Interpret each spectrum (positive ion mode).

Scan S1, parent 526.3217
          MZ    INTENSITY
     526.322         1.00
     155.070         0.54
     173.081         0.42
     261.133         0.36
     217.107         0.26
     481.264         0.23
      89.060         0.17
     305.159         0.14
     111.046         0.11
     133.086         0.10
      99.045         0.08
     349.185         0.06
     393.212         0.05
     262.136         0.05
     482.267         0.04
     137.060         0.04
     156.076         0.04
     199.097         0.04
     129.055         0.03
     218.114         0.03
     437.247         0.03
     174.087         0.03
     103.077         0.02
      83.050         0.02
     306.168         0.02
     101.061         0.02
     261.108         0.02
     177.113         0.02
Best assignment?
Best ion formula, uncertain: C24H48NO11+. Retention 205 s.
Assigned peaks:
  83.050 = C5H7O+
  89.060 = C4H9O2+
  99.045 = C5H7O2+
  103.077 = C5H11O2+
  111.046 = C6H7O2+
  129.055 = C6H9O3+
  137.060 = C8H9O2+
  199.097 = C10H15O4+
  261.133 = C12H21O6+
  305.159 = C14H25O7+
  349.185 = C16H29O8+
  393.212 = C18H33O9+
  481.264 = C22H41O11+
  526.322 = C24H48NO11+ precursor

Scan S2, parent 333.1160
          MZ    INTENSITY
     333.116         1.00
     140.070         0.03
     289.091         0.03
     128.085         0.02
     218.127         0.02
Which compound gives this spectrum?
Best ion formula, uncertain: C12H22NaO9+. A better scan would help confirm this. Retention 82 s.

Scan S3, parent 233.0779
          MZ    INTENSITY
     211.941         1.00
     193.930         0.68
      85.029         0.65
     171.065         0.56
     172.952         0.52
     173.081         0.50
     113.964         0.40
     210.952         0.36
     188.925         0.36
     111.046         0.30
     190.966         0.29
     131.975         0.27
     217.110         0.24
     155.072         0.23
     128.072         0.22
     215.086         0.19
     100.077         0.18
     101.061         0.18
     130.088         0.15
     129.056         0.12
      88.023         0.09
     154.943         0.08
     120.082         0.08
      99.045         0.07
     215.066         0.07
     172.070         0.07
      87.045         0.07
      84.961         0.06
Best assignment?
Small ions: 87.045 C4H7O2+. No formula scored well. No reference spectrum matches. Retention 33 s.

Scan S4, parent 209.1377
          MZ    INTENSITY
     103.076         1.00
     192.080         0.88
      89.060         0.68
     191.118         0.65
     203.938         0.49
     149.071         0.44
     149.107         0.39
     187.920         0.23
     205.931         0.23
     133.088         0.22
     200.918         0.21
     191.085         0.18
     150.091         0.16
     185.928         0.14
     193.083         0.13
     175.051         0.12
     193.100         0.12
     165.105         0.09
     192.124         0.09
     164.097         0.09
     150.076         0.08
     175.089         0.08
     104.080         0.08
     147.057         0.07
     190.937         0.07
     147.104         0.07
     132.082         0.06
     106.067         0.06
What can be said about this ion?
[M+H]+ of C9H20O5, probably COCCOCCOCCOCCO. Some main peaks are unassigned, so the spectrum may be mixed. Retention 67 s.

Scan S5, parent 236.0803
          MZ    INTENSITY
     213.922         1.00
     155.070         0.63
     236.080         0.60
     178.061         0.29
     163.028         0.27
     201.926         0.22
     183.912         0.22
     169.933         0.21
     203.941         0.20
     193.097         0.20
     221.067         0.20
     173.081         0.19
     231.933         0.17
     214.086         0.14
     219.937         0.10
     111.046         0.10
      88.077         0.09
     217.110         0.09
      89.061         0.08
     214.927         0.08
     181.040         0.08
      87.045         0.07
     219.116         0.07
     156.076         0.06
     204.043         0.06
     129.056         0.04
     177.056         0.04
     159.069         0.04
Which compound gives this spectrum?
Small ions: 89.061 C4H9O2+, 88.077 C4H10NO+, 87.045 C4H7O2+. No formula scored well. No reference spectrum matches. Retention 99 s.

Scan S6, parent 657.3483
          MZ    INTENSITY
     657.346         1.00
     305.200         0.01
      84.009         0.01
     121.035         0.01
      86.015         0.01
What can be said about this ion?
Likely formula C28H58O14 ([M+K]+, ion C28H58KO14+). Class: Organooxygen compounds. Another ion of the same compound would help confirm this. Retention 196 s.
Assigned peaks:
  305.200 = C15H29O6+
  657.346 = C28H58KO14+ precursor

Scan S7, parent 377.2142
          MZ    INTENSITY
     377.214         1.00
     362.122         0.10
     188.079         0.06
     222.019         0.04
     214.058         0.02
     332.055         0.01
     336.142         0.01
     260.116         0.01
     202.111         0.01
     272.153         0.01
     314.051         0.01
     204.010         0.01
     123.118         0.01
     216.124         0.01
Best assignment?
The ion is C16H34NaO8+. Another ion of the same compound would help confirm this. Retention 161 s.

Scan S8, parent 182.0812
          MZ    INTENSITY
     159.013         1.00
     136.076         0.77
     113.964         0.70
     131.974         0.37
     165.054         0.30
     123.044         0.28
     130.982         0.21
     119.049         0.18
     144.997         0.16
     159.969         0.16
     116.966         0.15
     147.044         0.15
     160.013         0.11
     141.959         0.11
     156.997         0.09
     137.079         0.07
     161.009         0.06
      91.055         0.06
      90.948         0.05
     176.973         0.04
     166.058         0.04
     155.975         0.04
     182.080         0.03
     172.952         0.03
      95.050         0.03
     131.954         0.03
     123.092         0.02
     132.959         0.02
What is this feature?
The ion is C9H12NO3+. Some main peaks are unassigned, so the spectrum may be mixed. Retention 27 s.

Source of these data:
Sample origin: Homo sapiens
MS platform: Q Exactive
Study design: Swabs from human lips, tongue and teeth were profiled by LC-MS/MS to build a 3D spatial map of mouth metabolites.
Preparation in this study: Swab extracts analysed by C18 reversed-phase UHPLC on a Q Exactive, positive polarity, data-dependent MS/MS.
Method: C18 RP-UHPLC, Q Exactive, positive mode
Material: mouth swab
Data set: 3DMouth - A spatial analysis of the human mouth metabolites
Keywords: Human, Swab, Mouth, Teeth
